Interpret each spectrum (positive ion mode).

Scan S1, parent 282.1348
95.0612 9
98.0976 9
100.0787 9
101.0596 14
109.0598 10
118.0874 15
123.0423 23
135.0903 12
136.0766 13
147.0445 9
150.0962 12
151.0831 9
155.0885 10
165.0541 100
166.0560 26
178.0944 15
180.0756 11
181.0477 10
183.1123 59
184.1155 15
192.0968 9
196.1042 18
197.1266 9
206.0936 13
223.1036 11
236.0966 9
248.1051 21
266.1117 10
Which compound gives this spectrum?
Ion formula C14H20NO5+; adduct and structure open. A better scan would help confirm this. tR 1.1 min.

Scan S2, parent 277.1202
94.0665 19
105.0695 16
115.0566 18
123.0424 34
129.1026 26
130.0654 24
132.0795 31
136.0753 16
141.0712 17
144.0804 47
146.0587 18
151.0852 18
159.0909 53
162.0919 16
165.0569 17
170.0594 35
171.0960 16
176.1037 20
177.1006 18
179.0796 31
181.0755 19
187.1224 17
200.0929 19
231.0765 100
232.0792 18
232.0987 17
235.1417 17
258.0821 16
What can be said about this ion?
Mass differences fit CH3NO to 232.0987. Fragments with one fitting formula: 159.0909 C10H11N2+, 144.0804 C10H10N+, 130.0654 C9H8N+, 129.1026 C6H13N2O+, 105.0695 C8H9+. Often a marker: 159.0909 (tryptophan immonium), 130.0654 (indole methylene); isomers are possible. tR 1.1 min.

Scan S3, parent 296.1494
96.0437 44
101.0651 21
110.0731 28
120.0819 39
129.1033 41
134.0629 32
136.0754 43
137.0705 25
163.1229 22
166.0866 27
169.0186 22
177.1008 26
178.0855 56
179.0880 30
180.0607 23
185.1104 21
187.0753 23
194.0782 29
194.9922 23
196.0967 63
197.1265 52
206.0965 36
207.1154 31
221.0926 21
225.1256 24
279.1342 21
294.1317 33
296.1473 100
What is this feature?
Likely formula C15H21NO5 ([M+H]+, ion C15H22NO5+). tR 1.2 min.

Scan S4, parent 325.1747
101.0618 7
107.0613 6 C6H7N2+
113.0677 6
120.0485 5
120.0785 8
122.0591 5 C7H8NO+
125.0700 54 C6H9N2O+
126.0705 6
136.0777 6
149.1095 4
156.0985 4
164.0708 6 C9H10NO2+
164.1036 5
165.1013 9 C9H13N2O+
174.0916 5 C11H12NO+
183.1096 11
195.1204 6
207.1126 11 C11H15N2O2+
210.1097 5
223.1154 6
225.1237 100 C11H17N2O3+
226.1284 8
227.1377 6 C11H19N2O3+ loss of C5H6O2
265.1639 6
306.1442 5
307.1197 5
323.1590 5
325.1748 66 C16H25N2O5+ precursor
What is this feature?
Likely formula C16H24N2O5 ([M+H]+, ion C16H25N2O5+). A better scan would help confirm this. tR 1.2 min.
Chance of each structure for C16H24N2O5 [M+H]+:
Z-DAP(BOC)-OL, CC(C)(C)OC(=O)NCC(CO)NC(=O)OCc1ccccc1: 0.06
CC(C)(C)OC(=O)NC(CO)CNC(=O)OCc1ccccc1: 0.06
none of these: 0.88

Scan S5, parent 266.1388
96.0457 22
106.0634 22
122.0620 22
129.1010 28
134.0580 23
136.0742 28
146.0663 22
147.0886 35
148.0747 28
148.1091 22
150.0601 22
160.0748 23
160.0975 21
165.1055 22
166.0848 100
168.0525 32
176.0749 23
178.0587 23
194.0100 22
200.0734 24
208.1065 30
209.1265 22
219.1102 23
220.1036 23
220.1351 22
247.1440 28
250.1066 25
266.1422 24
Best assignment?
Tentative composition C14H20NO4+. tR 1.2 min.

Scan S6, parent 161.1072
70.9526 2
91.0523 2
100.9598 2
102.0465 4
103.0518 4
104.0494 2
108.0554 2
108.8533 2
115.0535 14 C9H7+ loss of CH6N2
117.0660 13
118.0634 3
119.0709 2
126.0447 3
126.1121 2
127.0059 2
127.0538 12
128.0578 7
129.0603 2
132.0764 3
142.0653 5
143.0738 32 C10H9N+•
144.0422 9
144.0804 100 C10H10N+ loss of NH3
145.0635 4
145.0833 8
146.0659 2
155.0598 7
161.1064 4 C10H13N2+ precursor
Annotation?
Likely Tryptamine, NCCc1c[nH]c2ccccc12 (C10H12N2, [M+H]+). Likely class: Indoles and derivatives. tR 1.3 min.
Chance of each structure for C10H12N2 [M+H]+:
Tryptamine, NCCc1c[nH]c2ccccc12: 0.81
none of these: 0.19

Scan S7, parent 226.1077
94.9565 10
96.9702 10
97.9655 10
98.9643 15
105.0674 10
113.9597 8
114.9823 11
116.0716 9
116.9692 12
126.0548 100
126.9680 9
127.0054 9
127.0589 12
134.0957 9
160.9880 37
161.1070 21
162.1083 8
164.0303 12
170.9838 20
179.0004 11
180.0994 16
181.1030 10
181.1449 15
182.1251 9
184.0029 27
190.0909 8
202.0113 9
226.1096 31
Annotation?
Tentative composition C11H16NO4+. Much of the strong signal is not assigned to this ion. tR 1.3 min.

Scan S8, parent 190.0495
89.0420 6
93.0711 6
105.0749 7
107.0720 6
108.9614 9
116.0487 38 C8H6N+ loss of C2H2O3
117.0518 8
120.0489 6
120.0764 10
127.0046 9
128.0596 10
129.9969 6
133.0921 7
139.0606 7
143.0691 10
144.0441 95 C9H6NO+ loss of CH2O2
145.0470 10
146.0620 6
151.0339 11
154.0316 7
157.0175 7
162.0550 100 C9H8NO2+ loss of CO
163.0633 11
176.0354 8
176.0658 6
183.0405 7
188.1108 6
190.0502 8 C10H8NO3+ precursor
What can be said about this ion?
Likely formula C10H7NO3 ([M+H]+, ion C10H8NO3+). tR 1.3 min.
Chance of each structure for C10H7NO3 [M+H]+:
Kynurenic acid, O=C(O)c1cc(=O)c2ccccc2[nH]1: 0.35
8-hydroxy-2-quinolinecarboxylic acid, O=C(O)c1ccc2cccc(O)c2n1: 0.08
none of these: 0.57

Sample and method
Sample origin: Homo sapiens
Acquired on: maXis
Preparation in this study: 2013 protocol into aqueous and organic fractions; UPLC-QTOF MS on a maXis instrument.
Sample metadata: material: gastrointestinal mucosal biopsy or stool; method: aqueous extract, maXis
Study: Human dataset
MassIVE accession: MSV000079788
